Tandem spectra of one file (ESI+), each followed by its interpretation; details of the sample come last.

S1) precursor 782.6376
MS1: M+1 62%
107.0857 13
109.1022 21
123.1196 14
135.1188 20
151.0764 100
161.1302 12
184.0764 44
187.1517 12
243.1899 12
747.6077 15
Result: Fragments with one fitting formula: 107.0857 C8H11+. Retention 6.1 min. Collision energy 20.

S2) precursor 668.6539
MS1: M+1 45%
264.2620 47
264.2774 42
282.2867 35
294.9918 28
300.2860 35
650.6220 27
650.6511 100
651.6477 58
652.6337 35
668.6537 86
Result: Composition C42H86NO4+; not identified further. A better scan would help confirm this. Retention 6.1 min. Collision energy 20.

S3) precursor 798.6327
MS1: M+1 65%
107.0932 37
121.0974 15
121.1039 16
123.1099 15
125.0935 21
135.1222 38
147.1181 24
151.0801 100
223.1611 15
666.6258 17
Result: Not annotated. Retention 6.0 min. Collision energy 20.

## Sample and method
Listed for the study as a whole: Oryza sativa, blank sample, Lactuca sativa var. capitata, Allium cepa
MS platform: Waters Xevo G2 Q-Tof
Sample metadata: tissue: leaf, stem; cultivar: Naga tougan; organism: Benincasa hispida; growth med: soil (promix and vermiculite)
Title: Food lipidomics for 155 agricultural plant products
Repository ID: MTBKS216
